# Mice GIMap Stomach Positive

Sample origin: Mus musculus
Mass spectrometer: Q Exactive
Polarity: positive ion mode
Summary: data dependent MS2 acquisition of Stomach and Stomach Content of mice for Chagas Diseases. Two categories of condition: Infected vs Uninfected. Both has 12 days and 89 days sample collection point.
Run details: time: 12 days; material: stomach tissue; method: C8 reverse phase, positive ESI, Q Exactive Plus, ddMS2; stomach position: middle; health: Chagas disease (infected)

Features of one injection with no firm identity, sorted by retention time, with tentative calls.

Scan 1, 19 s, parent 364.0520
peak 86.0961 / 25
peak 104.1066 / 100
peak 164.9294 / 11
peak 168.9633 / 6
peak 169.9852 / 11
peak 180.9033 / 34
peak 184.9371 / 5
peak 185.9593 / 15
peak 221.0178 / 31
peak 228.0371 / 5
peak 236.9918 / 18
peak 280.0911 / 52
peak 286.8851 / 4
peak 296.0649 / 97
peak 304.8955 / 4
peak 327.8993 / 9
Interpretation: By mass alone: 104.1066 C5H14NO+, 86.0961 C5H12N+.

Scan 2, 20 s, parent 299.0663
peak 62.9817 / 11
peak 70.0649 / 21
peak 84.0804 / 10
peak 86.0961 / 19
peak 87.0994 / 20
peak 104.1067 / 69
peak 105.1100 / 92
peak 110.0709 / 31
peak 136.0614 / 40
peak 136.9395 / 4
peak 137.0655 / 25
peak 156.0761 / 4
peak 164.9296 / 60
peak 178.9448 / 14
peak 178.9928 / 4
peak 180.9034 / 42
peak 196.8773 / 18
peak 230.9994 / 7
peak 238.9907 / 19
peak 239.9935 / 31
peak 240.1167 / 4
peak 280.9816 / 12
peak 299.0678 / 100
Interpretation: Mass differences fit C3H9N to 239.9935. By mass alone: 136.0614 C5H6N5+, 110.0709 C5H8N3+, 86.0961 C5H12N+, 84.0804 C5H10N+, 70.0649 C4H8N+.

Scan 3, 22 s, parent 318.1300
peak 70.0649 / 8 (C4H8N+)
peak 72.0806 / 7 (C4H10N+)
peak 86.0961 / 100 (C5H12N+)
peak 112.9994 / 39
peak 119.0487 / 6 (C8H7O+)
peak 123.0436 / 8 (C7H7O2+)
peak 132.1015 / 71 (C6H14NO2+)
peak 136.0752 / 21 (C8H10NO+)
peak 137.0453 / 75
peak 165.0541 / 13 (C9H9O3+)
peak 182.0806 / 21 (C9H12NO3+)
peak 187.0359 / 11 (C9H8NaO3+)
peak 201.9330 / 5
peak 206.0546 / 6
Interpretation: Tentative composition C15H21NNaO5+. Confidence 0.52.

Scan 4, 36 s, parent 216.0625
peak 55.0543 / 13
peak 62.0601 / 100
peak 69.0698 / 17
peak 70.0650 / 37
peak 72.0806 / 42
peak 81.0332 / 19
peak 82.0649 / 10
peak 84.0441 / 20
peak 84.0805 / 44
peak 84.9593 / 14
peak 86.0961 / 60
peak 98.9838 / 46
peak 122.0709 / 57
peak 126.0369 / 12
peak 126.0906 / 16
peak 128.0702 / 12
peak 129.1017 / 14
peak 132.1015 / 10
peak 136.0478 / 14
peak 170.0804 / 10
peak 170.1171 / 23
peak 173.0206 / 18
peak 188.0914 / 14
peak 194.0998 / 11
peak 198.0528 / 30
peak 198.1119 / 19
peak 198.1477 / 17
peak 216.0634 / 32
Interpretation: Ion formula C10H11NNaO3+; adduct and structure open. Another ion of the same compound would help confirm this.

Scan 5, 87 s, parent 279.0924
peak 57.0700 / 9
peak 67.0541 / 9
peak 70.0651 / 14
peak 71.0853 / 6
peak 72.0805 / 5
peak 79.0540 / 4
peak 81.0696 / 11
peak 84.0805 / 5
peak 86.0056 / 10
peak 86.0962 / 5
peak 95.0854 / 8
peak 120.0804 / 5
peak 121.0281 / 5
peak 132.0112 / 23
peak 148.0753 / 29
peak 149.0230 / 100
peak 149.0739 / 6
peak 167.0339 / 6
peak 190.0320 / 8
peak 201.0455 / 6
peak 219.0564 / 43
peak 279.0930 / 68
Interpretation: By mass alone: 120.0804 C8H10N+, 86.0962 C5H12N+, 84.0805 C5H10N+, 71.0853 C5H11+, 70.0651 C4H8N+, 67.0541 C5H7+, 57.0700 C4H9+.

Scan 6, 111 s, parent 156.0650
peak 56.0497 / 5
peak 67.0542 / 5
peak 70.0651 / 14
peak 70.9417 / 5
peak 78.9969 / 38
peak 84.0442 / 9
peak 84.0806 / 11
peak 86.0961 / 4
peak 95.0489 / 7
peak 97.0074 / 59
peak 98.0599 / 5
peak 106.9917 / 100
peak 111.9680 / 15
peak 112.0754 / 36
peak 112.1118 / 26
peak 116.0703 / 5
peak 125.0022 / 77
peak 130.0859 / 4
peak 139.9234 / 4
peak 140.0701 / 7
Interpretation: Tentative composition C7H10NO3+. Another ion of the same compound would help confirm this. Much of the strong signal is not assigned to this ion.

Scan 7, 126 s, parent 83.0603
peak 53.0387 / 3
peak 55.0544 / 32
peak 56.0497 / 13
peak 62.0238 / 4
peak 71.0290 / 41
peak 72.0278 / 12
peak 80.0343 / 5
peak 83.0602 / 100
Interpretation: C4H7N2+; most likely C4H6N2 as [M+H]+. No structure assigned.

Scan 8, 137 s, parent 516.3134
peak 60.0445 / 8 (C2H6NO+)
peak 69.0698 / 7 (C5H9+)
peak 70.0650 / 65 (C4H8N+)
peak 72.0806 / 18 (C4H10N+)
peak 84.0442 / 9 (C4H6NO+)
peak 84.0806 / 19 (C5H10N+)
peak 86.0961 / 100 (C5H12N+)
peak 102.0547 / 4 (C4H8NO2+)
peak 110.0709 / 7 (C5H8N3+)
peak 112.0866 / 7 (C5H10N3+)
peak 115.0862 / 7 (C5H11N2O+)
peak 116.0702 / 8 (C5H10NO2+)
peak 120.0803 / 6 (C8H10N+)
peak 129.1018 / 12 (C6H13N2O+)
peak 175.1185 / 8 (C6H15N4O2+)
peak 257.1602 / 5 (C11H21N4O3+)
peak 417.2445 / 12 (C17H33N6O6+ loss of C5H9NO)
peak 516.3125 / 56 (C22H42N7O7+ (precursor))
Interpretation: C22H42N7O7+; most likely C22H41N7O7 as [M+H]+. No structure assigned. Confidence 0.82.

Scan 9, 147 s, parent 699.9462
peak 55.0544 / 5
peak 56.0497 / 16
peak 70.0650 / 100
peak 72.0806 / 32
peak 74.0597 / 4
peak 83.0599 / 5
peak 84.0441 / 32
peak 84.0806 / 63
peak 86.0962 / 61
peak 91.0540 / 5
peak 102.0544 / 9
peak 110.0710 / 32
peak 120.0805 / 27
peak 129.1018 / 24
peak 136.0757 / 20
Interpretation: By mass alone: 136.0757 C8H10NO+, 129.1018 C6H13N2O+, 120.0805 C8H10N+, 110.0710 C5H8N3+, 102.0544 C4H8NO2+, 86.0962 C5H12N+, 84.0806 C5H10N+, 84.0441 C4H6NO+, 83.0599 C4H7N2+, 72.0806 C4H10N+, 70.0650 C4H8N+, 56.0497 C3H6N+.

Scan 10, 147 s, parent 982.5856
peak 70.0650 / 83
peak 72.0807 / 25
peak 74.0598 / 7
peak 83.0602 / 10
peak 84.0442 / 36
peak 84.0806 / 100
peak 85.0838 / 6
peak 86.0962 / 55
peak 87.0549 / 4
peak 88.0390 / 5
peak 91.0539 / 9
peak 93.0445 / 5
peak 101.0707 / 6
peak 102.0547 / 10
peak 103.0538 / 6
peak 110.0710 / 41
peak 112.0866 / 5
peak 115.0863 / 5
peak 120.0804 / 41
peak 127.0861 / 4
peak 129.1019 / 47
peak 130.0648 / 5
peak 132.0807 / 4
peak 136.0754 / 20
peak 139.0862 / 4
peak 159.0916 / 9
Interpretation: By mass alone: 159.0916 C10H11N2+, 136.0754 C8H10NO+, 129.1019 C6H13N2O+, 120.0804 C8H10N+, 115.0863 C5H11N2O+, 110.0710 C5H8N3+, 103.0538 C8H7+, 102.0547 C4H8NO2+, 101.0707 C4H9N2O+, 91.0539 C7H7+, 88.0390 C3H6NO2+, 86.0962 C5H12N+, 84.0806 C5H10N+, 84.0442 C4H6NO+, 83.0602 C4H7N2+, 74.0598 C3H8NO+, 72.0807 C4H10N+, 70.0650 C4H8N+.

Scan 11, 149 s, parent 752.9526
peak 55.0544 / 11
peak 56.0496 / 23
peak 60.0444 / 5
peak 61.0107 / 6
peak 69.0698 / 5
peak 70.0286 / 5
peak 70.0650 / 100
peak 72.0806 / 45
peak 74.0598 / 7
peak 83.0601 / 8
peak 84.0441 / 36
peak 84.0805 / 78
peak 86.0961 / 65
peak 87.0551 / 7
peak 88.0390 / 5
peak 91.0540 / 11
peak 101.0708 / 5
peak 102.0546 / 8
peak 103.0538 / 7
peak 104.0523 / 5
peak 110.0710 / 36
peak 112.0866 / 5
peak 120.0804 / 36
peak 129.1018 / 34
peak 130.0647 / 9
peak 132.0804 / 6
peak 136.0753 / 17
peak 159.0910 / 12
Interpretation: By mass alone: 159.0910 C10H11N2+, 136.0753 C8H10NO+, 132.0804 C9H10N+, 130.0647 C9H8N+, 129.1018 C6H13N2O+, 120.0804 C8H10N+, 110.0710 C5H8N3+, 103.0538 C8H7+, 102.0546 C4H8NO2+, 101.0708 C4H9N2O+, 91.0540 C7H7+, 88.0390 C3H6NO2+, 87.0551 C3H7N2O+, 86.0961 C5H12N+, 84.0805 C5H10N+, 84.0441 C4H6NO+, 83.0601 C4H7N2+, 74.0598 C3H8NO+, 72.0806 C4H10N+, 70.0650 C4H8N+, 70.0286 C3H4NO+, 69.0698 C5H9+, 60.0444 C2H6NO+, 56.0496 C3H6N+, 55.0544 C4H7+.

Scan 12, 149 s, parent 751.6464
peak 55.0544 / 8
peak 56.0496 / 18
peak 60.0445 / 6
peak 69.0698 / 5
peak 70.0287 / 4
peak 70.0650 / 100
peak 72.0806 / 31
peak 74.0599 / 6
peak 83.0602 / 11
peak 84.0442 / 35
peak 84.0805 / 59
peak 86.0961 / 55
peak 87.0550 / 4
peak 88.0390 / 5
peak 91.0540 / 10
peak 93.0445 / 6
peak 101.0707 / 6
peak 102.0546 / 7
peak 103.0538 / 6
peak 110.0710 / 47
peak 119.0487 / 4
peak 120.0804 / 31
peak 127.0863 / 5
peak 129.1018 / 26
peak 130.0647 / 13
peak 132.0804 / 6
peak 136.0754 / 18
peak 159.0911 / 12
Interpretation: By mass alone: 159.0911 C10H11N2+, 136.0754 C8H10NO+, 132.0804 C9H10N+, 130.0647 C9H8N+, 129.1018 C6H13N2O+, 120.0804 C8H10N+, 110.0710 C5H8N3+, 103.0538 C8H7+, 102.0546 C4H8NO2+, 101.0707 C4H9N2O+, 93.0445 C5H5N2+, 91.0540 C7H7+, 88.0390 C3H6NO2+, 86.0961 C5H12N+, 84.0805 C5H10N+, 84.0442 C4H6NO+, 83.0602 C4H7N2+, 74.0599 C3H8NO+, 72.0806 C4H10N+, 70.0650 C4H8N+, 60.0445 C2H6NO+, 56.0496 C3H6N+, 55.0544 C4H7+.

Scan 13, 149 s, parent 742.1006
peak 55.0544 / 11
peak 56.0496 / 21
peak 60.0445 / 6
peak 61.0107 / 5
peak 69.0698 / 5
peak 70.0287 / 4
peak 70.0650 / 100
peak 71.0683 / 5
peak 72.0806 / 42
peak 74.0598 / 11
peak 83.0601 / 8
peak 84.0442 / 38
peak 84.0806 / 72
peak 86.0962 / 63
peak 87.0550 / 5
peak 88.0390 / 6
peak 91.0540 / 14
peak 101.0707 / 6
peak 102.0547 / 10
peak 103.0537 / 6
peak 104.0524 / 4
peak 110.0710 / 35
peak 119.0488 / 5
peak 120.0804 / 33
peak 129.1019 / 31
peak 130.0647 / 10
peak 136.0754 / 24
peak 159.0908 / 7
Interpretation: By mass alone: 159.0908 C10H11N2+, 136.0754 C8H10NO+, 130.0647 C9H8N+, 129.1019 C6H13N2O+, 120.0804 C8H10N+, 110.0710 C5H8N3+, 103.0537 C8H7+, 102.0547 C4H8NO2+, 101.0707 C4H9N2O+, 91.0540 C7H7+, 88.0390 C3H6NO2+, 86.0962 C5H12N+, 84.0806 C5H10N+, 84.0442 C4H6NO+, 83.0601 C4H7N2+, 74.0598 C3H8NO+, 72.0806 C4H10N+, 70.0650 C4H8N+, 69.0698 C5H9+, 60.0445 C2H6NO+, 56.0496 C3H6N+, 55.0544 C4H7+.

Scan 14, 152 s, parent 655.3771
peak 55.0544 / 9 (C4H7+)
peak 56.0496 / 21 (C3H6N+)
peak 60.0445 / 5 (C2H6NO+)
peak 61.0107 / 5
peak 69.0698 / 5 (C5H9+)
peak 70.0650 / 100 (C4H8N+)
peak 71.0683 / 4
peak 72.0806 / 37 (C4H10N+)
peak 74.0598 / 5 (C3H8NO+)
peak 83.0602 / 6 (C4H7N2+)
peak 84.0442 / 46 (C4H6NO+)
peak 84.0806 / 71 (C5H10N+)
peak 86.0961 / 72 (C5H12N+)
peak 87.0994 / 4
peak 88.0390 / 6 (C3H6NO2+)
peak 91.0540 / 15 (C7H7+)
peak 101.0708 / 6 (C4H9N2O+)
peak 102.0547 / 10 (C4H8NO2+)
peak 103.0536 / 5 (C8H7+)
peak 104.0524 / 4
peak 110.0710 / 23 (C5H8N3+)
peak 119.0488 / 5 (C8H7O+)
peak 120.0804 / 32 (C8H10N+)
peak 129.1019 / 36 (C6H13N2O+)
peak 130.0647 / 7 (C9H8N+)
peak 136.0754 / 26 (C8H10NO+)
peak 153.1020 / 5 (C8H13N2O+)
peak 159.0909 / 8 (C10H11N2+)
Interpretation: Tentative composition C34H51N6O7+. Another ion of the same compound would help confirm this. Confidence 0.65.

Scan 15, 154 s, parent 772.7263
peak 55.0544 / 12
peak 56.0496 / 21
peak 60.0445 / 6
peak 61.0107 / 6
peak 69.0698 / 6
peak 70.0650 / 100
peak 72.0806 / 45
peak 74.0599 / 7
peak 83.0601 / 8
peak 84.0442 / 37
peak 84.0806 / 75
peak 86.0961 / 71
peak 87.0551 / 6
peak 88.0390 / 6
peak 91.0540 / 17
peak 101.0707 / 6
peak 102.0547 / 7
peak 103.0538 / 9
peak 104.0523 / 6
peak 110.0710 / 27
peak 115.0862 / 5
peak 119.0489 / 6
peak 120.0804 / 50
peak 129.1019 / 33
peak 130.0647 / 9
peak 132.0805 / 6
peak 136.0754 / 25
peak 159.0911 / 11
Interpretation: By mass alone: 159.0911 C10H11N2+, 136.0754 C8H10NO+, 132.0805 C9H10N+, 130.0647 C9H8N+, 129.1019 C6H13N2O+, 120.0804 C8H10N+, 110.0710 C5H8N3+, 103.0538 C8H7+, 102.0547 C4H8NO2+, 101.0707 C4H9N2O+, 91.0540 C7H7+, 88.0390 C3H6NO2+, 87.0551 C3H7N2O+, 86.0961 C5H12N+, 84.0806 C5H10N+, 84.0442 C4H6NO+, 83.0601 C4H7N2+, 74.0599 C3H8NO+, 72.0806 C4H10N+, 70.0650 C4H8N+, 69.0698 C5H9+, 60.0445 C2H6NO+, 56.0496 C3H6N+, 55.0544 C4H7+.

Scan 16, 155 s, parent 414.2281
peak 55.0544 / 46 (C4H7+)
peak 67.0541 / 40 (C5H7+)
peak 69.0697 / 25 (C5H9+)
peak 79.0541 / 51 (C6H7+)
peak 81.0695 / 48 (C6H9+)
peak 86.0058 / 22 (C3H4NS+)
peak 91.0541 / 49 (C7H7+)
peak 93.0696 / 54 (C7H9+)
peak 95.0851 / 37 (C7H11+)
peak 97.1011 / 34 (C7H13+)
peak 105.0696 / 41 (C8H9+)
peak 107.0852 / 59 (C8H11+)
peak 119.0852 / 29 (C9H11+)
peak 121.1010 / 21 (C9H13+)
peak 122.0265 / 57 (C3H8NO2S+)
peak 125.0956 / 31 (C8H13O+)
peak 131.0852 / 20 (C10H11+)
peak 132.0110 / 21 (C4H6NO2S+)
peak 133.1010 / 20 (C10H13+)
peak 145.1008 / 19 (C11H13+)
peak 171.1015 / 21 (C9H15O3+)
peak 189.1123 / 28 (C9H17O4+)
peak 219.1736 / 41 (C15H23O+)
peak 228.1043 / 42 (C11H18NO2S+)
peak 275.1995 / 100 (C18H27O2+)
peak 293.2096 / 44 (C18H29O3+)
peak 342.1716 / 23 (C17H28NO4S+ loss of C4H8O)
peak 414.2302 / 66 (C21H36NO5S+ (precursor))
Interpretation: C21H36NO5S+; most likely C21H35NO5S as [M+H]+. No structure assigned. Confidence 0.71.

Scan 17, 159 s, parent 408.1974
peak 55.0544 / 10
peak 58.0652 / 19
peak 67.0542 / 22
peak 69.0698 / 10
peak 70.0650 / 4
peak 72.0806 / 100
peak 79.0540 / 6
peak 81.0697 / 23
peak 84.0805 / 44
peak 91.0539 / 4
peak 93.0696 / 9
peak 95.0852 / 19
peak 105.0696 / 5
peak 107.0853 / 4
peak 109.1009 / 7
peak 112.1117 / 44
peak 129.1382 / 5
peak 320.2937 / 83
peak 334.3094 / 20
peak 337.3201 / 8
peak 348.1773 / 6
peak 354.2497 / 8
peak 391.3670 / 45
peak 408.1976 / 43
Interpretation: By mass alone: 112.1117 C7H14N+, 109.1009 C8H13+, 105.0696 C8H9+, 95.0852 C7H11+, 93.0696 C7H9+, 84.0805 C5H10N+, 81.0697 C6H9+, 79.0540 C6H7+, 72.0806 C4H10N+, 69.0698 C5H9+, 67.0542 C5H7+, 58.0652 C3H8N+, 55.0544 C4H7+.

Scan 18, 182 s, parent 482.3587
peak 57.0700 / 20 (C4H9+)
peak 60.0809 / 7 (C3H10N+)
peak 62.0601 / 25 (C2H8NO+)
peak 71.0854 / 13 (C5H11+)
peak 81.0697 / 5 (C6H9+)
peak 85.1009 / 8 (C6H13+)
peak 86.0962 / 20 (C5H12N+)
peak 95.0852 / 8 (C7H11+)
peak 98.9839 / 7 (H4O4P+)
peak 104.1067 / 71 (C5H14NO+)
peak 124.9995 / 11 (C2H6O4P+)
peak 155.0099 / 6 (C3H8O5P+)
peak 184.0729 / 10 (C5H15NO4P+)
peak 310.3094 / 13 (C20H40NO+)
peak 341.3038 / 100 (C21H41O3+)
peak 421.2704 / 7
peak 464.3121 / 5
peak 482.3596 / 22 (C24H53NO6P+ (precursor))
Interpretation: A weak lead: LPC O-16:0, C24H52NO6P, [M+H]+. Confidence 0.62.

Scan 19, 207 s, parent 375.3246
peak 55.0544 / 7 (C4H7+)
peak 57.0700 / 5 (C4H9+)
peak 69.0698 / 6 (C5H9+)
peak 123.0437 / 100 (C7H7O2+)
peak 375.3243 / 22 (C25H43O2+ (precursor))
Interpretation: C25H43O2+; most likely C25H42O2 as [M+H]+. No structure assigned. Confidence 0.70.
Chance of each structure for C25H42O2 [M+H]+: 2-nonadec-1-enylbenzene-1,3-diol, CCCCCCCCCCCCCCCCCC=Cc1c(O)cccc1O, p=0.13; 2-nonadecylcyclohexa-2,5-diene-1,4-dione, CCCCCCCCCCCCCCCCCCCC1=CC(=O)C=CC1=O, p=0.03; other, p=0.84
